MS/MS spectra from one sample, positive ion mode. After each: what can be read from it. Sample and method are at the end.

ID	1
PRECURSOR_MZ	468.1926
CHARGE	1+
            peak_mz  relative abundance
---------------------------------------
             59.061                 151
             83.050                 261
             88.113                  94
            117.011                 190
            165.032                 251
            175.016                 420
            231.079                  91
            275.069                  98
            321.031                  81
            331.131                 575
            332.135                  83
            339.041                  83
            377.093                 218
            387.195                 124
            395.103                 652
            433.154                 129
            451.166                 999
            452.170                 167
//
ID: Precursor loses NH3 to 451.166. By mass alone: 88.113 C5H14N+, 59.061 C2H7N2+. Ranked ion formulas (unconfirmed): C20H30N5O6S+ (92% of fragment height); C21H31N3O7P+ (88% of fragment height). RT 107 s.

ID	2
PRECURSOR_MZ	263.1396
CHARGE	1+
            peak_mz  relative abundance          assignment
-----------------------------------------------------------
             60.082                 835           C3H10N+
             70.066                 269 C4H8N+ (loss of C10H11NO3)
             85.029                 999 C4H5O2+ (loss of C10H14N2O)
            101.060                 281 C5H9O2+ (loss of C9H10N2O)
            102.092                 135 C5H12NO+ (loss of C9H7NO2)
            117.011                 137
            130.066                 355 C9H8N+ (loss of C5H11NO3)
            132.045                 217 C8H6NO+ (loss of C6H13NO2)
            132.139                 504
            158.061                 409 C10H8NO+ (loss of C4H11NO2)
            176.071                 463 C10H10NO2+ (loss of C4H9NO)
            184.046                 250
            185.046                 167
            186.056                 260 C11H8NO2+ (loss of C3H11NO)
            204.066                 948 C11H10NO3+ (loss of C3H9N)
            230.007                 155
            231.008                 138
            263.139                 999 C14H19N2O3+ precursor
//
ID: Ion formula probably C14H19N2O3+. Estimated probability 0.77. RT 102 s.
Chance of each structure: C[N+](C)(C)CC(O)CC(=O)Oc1ccccc1C#N as [M]+ (in silico) (0.15); C[N+](C)(C)C(Cc1c[nH]c2ccc(O)cc12)C(=O)[O-] as [M]+ (0.06); other (0.79)

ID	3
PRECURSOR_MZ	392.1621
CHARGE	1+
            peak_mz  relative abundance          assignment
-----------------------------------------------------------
             57.071                  30
             60.082                  41           C3H10N+
             71.086                  69            C5H11+
            102.128                 999           C6H16N+
            103.132                  48
            149.024                 466           C8H5O3+
            150.027                  62
            167.034                  52           C8H7O4+
            185.037                 126        C9H10ClO2+
            189.092                  35
            361.121                  37
            392.163                 171 C21H27ClNO4+ precursor
//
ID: C21H27ClNO4+; most likely C21H26ClNO4 as [M+H]+. No structure assigned. Class: Isoquinolines and derivatives. A better scan would help confirm this. Estimated probability 0.91. RT 106 s.
Chance of each structure for C21H26ClNO4 [M+H]+: COc1cc(Cl)c(CC2c3cc(OC)c(OC)cc3CCN2C)cc1OC (0.13); COc1cc2c(cc1OC)C(Cc1ccc(OC)c(OC)c1Cl)N(C)CC2 (in silico) (0.04); other (0.83)

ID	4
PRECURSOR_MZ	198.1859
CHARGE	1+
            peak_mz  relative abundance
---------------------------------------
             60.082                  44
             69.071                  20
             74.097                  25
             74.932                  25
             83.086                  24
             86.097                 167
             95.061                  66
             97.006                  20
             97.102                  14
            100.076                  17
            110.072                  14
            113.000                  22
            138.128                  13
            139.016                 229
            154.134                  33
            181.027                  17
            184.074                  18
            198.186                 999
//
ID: Ion formula probably C12H24NO+. This spectrum alone may not be enough to confirm it. RT 101 s.

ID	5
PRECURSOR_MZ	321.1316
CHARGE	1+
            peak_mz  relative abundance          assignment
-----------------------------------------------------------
             59.061                  26
             71.050                  29            C4H7O+
             82.990                  23
             83.050                 176            C5H7O+
             97.006                  32
            113.001                  68
            119.071                  17          C5H11O3+
            126.128                  34
            127.016                 104 C7H4NaO+ (loss of C8H18O5)
            165.032                  63
            183.042                  34
            195.042                 343
            196.046                  17
            197.058                  16
            201.054                  19 C10H10NaO3+ (loss of C5H12O3)
            215.068                  20 C11H12NaO3+ (loss of C4H10O3)
            279.040                  24
            321.132                 999 C15H22NaO6+ precursor
//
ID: Ion formula probably C15H22NaO6+. Another ion of the same compound would help confirm this. Estimated probability 0.74. RT 110 s.

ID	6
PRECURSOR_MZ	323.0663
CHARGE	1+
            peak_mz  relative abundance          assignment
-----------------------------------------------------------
             71.050                 105            C4H7O+
             83.050                 223            C5H7O+
             84.053                  46
             97.006                 322           CH6O3P+
            101.060                  31
            113.001                  42           CH6O4P+
            117.011                  42
            127.016                 999 C2H8O4P+ (loss of C6H13O5P)
            149.037                  44 C5H10O3P+ (loss of C3H11O6P)
            165.031                  34
            167.047                  37
            179.047                  42 C6H12O4P+ (loss of C2H9O5P)
            195.042                  72 C6H12O5P+ (loss of C2H9O4P)
            196.046                 104
            197.059                 186 C6H14O5P+ (loss of C2H7O4P)
            227.069                 145 C7H16O6P+ (loss of CH5O3P)
            245.079                 170
            273.030                  55 C7H15O7P2+ (loss of CH6O2)
//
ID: Ion formula probably C8H21O9P2+. Estimated probability 0.63. RT 103 s.

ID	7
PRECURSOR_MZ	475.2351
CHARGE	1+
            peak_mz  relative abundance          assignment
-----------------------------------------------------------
             59.061                 775
             88.113                 262
             89.060                 186           C4H9O2+
            101.024                 688           C4H5O3+
            121.065                 273            C8H9O+
            135.081                 704           C9H11O+
            161.097                 999          C11H13O+
            185.097                 467          C13H13O+
            187.112                 270          C13H15O+
            211.112                 369          C15H15O+
            237.128                 228          C17H17O+
            251.143                 339          C18H19O+
            253.159                 621          C18H21O+
            279.175                 258 C20H23O+ (loss of C6H12O7)
            303.175                 377
            321.186                 617 C22H25O2+ (loss of C4H10O6)
            339.197                 441 C22H27O3+ (loss of C4H8O5)
            457.224                 547 C26H33O7+ (loss of H2O)
//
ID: Tentatively Methylprednisolone hemisuccinate, CC1CC2C(C(O)CC3(C)C2CCC3(O)C(=O)COC(=O)CCC(=O)O)C2(C)C=CC(=O)C=C12 (C26H34O8, [M+H]+). Class: Steroids and steroid derivatives. Estimated probability 0.55. RT 109 s.
Chance of each structure for C26H34O8 [M+H]+: Methylprednisolone hemisuccinate, CC1CC2C(C(O)CC3(C)C2CCC3(O)C(=O)COC(=O)CCC(=O)O)C2(C)C=CC(=O)C=C12 (0.55); CC1CC2C(C(OC(=O)CCC(=O)O)CC3(C)C2CCC3(O)C(=O)CO)C2(C)C=CC(=O)C=C12 (0.10); CC1CC2C(C(O)CC3(C)C2CCC3(OC(=O)CCC(=O)O)C(=O)CO)C2(C)C=CC(=O)C=C12 (0.09); CC1=CC(=O)C=C2CCC3C(C(O)CC4(C)C3CCC4(O)C(=O)COC(=O)CCC(=O)O)C12C (0.04); other (0.22)

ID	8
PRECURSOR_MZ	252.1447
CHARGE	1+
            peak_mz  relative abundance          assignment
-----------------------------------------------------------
             60.082                  32
             74.097                  34
             75.045                  51 C3H7O2+ (loss of C7H15NO4)
             86.097                  72 C5H12N+ (loss of C5H10O6)
             88.113                  40
             89.060                  46 C4H9O2+ (loss of C6H13NO4)
            102.129                 151 C6H16N+ (loss of C4H6O6)
            103.040                 216 C4H7O3+ (loss of C6H15NO3)
            104.108                 999 C5H14NO+ (loss of C5H8O5)
            105.111                  38
            116.144                 744 C7H18N+ (loss of C3H4O6)
            132.103                 169 C6H14NO2+ (loss of C4H8O4)
            136.062                 131 C4H10NO4+ (loss of C6H12O2)
            146.061                 243
            147.064                  49
            210.049                  77
            252.145                 698 C10H22NO6+ precursor
//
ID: C10H22NO6+; most likely C10H22NO6 as [M]+. No structure assigned. A better scan would help confirm this. Estimated probability 0.73. RT 104 s.
Chance of each structure for C10H22NO6 [M]+: C[N+](C)(C)CCOC(=O)C(O)C(O)C(O)CO (in silico) (0.14); other (0.86)

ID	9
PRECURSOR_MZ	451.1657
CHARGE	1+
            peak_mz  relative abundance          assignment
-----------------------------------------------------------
             57.071                 116             C4H9+
             59.061                 118
             83.050                 479            C5H7O+
            102.128                 131
            117.011                 278
            132.139                 101
            135.021                 112          C4H8O3P+
            147.021                 114          C5H8O3P+
            165.032                 371         C5H10O4P+
            175.016                 722          C6H8O4P+
            275.069                 141
            321.029                 118 C11H15O7P2+ (loss of C8H18O)
            331.131                 625
            377.092                 287 C15H23O7P2+ (loss of C4H10O)
            395.103                 999 C15H25O8P2+ (loss of C4H8)
            396.107                 149
            433.155                  98 C19H31O7P2+ (loss of H2O)
            451.164                 377 C19H33O8P2+ precursor
//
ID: Ion formula probably C19H33O8P2+. Estimated probability 0.61. RT 104 s.

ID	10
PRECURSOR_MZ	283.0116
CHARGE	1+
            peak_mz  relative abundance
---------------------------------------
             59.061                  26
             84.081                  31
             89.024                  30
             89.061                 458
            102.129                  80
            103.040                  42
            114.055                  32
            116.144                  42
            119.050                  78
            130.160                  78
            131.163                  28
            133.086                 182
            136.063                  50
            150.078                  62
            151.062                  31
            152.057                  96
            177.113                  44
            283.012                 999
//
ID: By mass alone: 103.040 C4H7O3+, 89.061 C4H9O2+, 89.024 C3H5O3+, 59.061 C2H7N2+. RT 101 s.

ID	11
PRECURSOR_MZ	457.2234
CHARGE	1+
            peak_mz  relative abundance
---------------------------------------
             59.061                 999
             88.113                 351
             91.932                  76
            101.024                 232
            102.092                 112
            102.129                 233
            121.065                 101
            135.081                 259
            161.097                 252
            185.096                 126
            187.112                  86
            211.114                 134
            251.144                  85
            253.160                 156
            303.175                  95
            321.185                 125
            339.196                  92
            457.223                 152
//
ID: The ion is C26H33O7+. Some main peaks are unassigned, so the spectrum may be mixed. RT 109 s.

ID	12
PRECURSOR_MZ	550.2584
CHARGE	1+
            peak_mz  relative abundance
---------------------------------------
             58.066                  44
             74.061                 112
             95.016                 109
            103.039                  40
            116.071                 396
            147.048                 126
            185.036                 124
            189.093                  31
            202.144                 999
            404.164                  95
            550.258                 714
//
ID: By mass alone: 116.071 C5H10NO2+, 74.061 C3H8NO+. RT 101 s.

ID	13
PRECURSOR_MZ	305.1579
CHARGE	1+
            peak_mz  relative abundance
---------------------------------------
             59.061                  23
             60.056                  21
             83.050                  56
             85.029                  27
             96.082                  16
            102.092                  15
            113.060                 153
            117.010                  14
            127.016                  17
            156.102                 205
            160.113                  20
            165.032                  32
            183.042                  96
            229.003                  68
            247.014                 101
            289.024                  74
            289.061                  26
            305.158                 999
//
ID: The ion is C12H26NaO7+. Another ion of the same compound would help confirm this. RT 103 s.

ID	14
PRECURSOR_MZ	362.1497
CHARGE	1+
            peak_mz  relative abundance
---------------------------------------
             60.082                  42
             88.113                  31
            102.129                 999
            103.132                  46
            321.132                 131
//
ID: By mass alone: 102.129 C6H16N+. Ranked ion formulas (unconfirmed): C21H20N3O3+ (74% of fragment height). RT 103 s.

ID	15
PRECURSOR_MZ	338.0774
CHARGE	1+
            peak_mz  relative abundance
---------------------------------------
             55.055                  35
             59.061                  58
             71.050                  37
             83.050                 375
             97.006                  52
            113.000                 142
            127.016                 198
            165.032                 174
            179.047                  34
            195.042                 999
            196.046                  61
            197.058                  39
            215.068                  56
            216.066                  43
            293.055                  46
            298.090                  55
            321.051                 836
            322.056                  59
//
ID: Precursor loses NH3 to 321.051. By mass alone: 59.061 C2H7N2+. RT 101 s.

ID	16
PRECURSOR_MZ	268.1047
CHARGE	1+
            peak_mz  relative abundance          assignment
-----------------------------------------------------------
             74.097                  32
             88.113                  49
            116.144                 602
            117.147                  63
            130.160                  35
            136.062                 999 C5H6N5+ (loss of C5H8O4)
            137.067                  34
            268.105                 128 C10H14N5O4+ precursor
//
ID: [M+H]+ of C10H13N5O4; probably Adenosine, Nc1ncnc2c1ncn2C1OC(CO)C(O)C1O or a near isomer. Class: Purine nucleosides. Estimated probability 0.75. RT 100 s.
Chance of each structure for C10H13N5O4 [M+H]+: Adenosine, Nc1ncnc2c1ncn2C1OC(CO)C(O)C1O (0.38); other (0.62)

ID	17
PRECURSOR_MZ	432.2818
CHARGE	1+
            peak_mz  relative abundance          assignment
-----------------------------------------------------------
             59.061                 331
             60.056                  68
             87.045                  47           C4H7O2+
             88.113                 224
             89.061                 999           C4H9O2+
             91.931                  30
            102.092                  31
            102.128                 190
            116.071                  61
            133.086                 496          C6H13O3+
            177.113                 153          C8H17O4+
            415.255                 550 C18H39O10+ (loss of NH3)
            416.258                  73
            432.281                  67 C18H42NO10+ precursor
//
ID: The ion is C18H42NO10+. Class: Organooxygen compounds. A better scan would help confirm this. Estimated probability 0.93. RT 106 s.

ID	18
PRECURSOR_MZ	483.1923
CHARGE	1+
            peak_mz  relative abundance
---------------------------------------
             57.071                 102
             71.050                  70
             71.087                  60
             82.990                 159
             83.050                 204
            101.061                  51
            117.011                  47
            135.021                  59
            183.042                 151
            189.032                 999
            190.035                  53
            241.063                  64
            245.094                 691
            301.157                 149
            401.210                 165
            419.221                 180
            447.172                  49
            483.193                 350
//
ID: Reads as metal adduct ion. Estimated probability 0.58. RT 105 s.

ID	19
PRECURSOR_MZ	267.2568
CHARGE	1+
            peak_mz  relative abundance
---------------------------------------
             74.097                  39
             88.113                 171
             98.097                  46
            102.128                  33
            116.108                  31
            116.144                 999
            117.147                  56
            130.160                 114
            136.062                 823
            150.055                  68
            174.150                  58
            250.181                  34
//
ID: By mass alone: 130.160 C8H20N+, 116.144 C7H18N+, 88.113 C5H14N+. RT 105 s.

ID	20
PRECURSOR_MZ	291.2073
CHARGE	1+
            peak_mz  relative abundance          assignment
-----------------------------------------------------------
             59.061                  47           C2H7N2+
             83.050                  73            C5H7O+
             84.082                  35
             98.097                  31
            100.077                  41 C5H10NO+ (loss of C12H17NO)
            113.001                 105
            117.011                  47
            126.128                 999 C8H16N+ (loss of C9H11NO2)
            127.132                  59
            142.123                 364 C8H16NO+ (loss of C9H11NO)
            165.032                  40
            170.118                  47 C9H16NO2+ (loss of C8H11N)
            195.042                  55
            213.053                 145
            216.066                  31
            259.014                 101
            291.208                 535 C17H27N2O2+ precursor
//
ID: C17H27N2O2+; most likely C17H26N2O2 as [M+H]+. No structure assigned. Estimated probability 0.82. RT 110 s.

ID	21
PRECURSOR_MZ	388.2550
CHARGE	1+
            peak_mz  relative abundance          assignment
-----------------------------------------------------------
             59.061                 336
             87.045                  37
             88.113                 163
             89.061                 999 C4H9O2+ from *CCOCCO
             90.092                  44
             91.932                  74
            102.092                  48
            102.129                  99
            109.029                  55           C6H5O2+
            133.087                 447 C6H13O3+ from *CCOCCOCCO
            177.113                 153 C8H17O4+ from *CCOCCOCCOCCO
            371.229                 542 C16H35O9+ (loss of NH3)
            372.233                  88
//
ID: Likely Octaethylene glycol, OCCOCCOCCOCCOCCOCCOCCOCCO (C16H34O9, [M+NH4]+). Estimated probability 0.87. RT 106 s.
Chance of each structure for C16H34O9 [M+NH4]+: Octaethylene glycol, OCCOCCOCCOCCOCCOCCOCCOCCO (0.87); other (0.13)

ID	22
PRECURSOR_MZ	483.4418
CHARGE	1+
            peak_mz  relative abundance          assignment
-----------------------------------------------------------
             57.071                 758             C4H9+
             59.061                 161
             71.086                 999            C5H11+
             81.034                 312            C5H5O+
             83.050                 113            C5H7O+
             85.102                 547            C6H13+
             91.929                 220
             99.081                 250           C6H11O+
            101.061                 479           C5H9O2+
            109.029                 890           C6H5O2+
            111.045                 342           C6H7O2+
            127.040                 415           C6H7O3+
            129.055                 318           C6H9O3+
            147.066                 265          C6H11O4+
            189.032                 323
            229.071                 328
            245.094                 189
            345.155                 178
//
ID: Ion formula probably C30H59O4+. Estimated probability 0.54. RT 103 s.

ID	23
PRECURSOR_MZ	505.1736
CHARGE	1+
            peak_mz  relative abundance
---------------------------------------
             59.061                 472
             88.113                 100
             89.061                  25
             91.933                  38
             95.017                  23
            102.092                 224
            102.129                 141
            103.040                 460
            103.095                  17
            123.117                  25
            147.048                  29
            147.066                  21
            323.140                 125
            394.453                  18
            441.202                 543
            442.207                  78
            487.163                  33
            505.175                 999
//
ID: By mass alone: 103.040 C4H7O3+, 102.129 C6H16N+, 88.113 C5H14N+, 59.061 C2H7N2+. RT 107 s.

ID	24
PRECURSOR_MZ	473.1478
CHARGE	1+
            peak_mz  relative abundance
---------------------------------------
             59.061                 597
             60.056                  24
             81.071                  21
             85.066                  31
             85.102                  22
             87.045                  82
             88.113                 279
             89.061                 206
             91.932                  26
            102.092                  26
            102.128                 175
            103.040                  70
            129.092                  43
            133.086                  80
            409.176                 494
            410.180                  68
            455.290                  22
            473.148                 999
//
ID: By mass alone: 103.040 C4H7O3+, 102.128 C6H16N+, 89.061 C4H9O2+, 88.113 C5H14N+, 87.045 C4H7O2+, 59.061 C2H7N2+. RT 107 s.

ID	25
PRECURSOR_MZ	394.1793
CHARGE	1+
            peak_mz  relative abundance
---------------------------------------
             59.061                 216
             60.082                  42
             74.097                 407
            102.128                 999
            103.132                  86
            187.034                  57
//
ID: By mass alone: 102.128 C6H16N+, 74.097 C4H12N+, 59.061 C2H7N2+. Ranked ion formulas (unconfirmed): C19H28N3O4S+ (84% of fragment height). RT 103 s.

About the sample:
Organism: Homo sapiens
Instrument: Q-Exactive
Study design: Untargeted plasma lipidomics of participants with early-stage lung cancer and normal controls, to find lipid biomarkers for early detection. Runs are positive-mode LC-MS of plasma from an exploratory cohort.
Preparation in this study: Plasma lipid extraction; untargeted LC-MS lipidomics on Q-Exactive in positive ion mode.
Material: plasma
Clinical group: early-stage lung cancer
Method: positive mode LC-MS, Q-Exactive
Data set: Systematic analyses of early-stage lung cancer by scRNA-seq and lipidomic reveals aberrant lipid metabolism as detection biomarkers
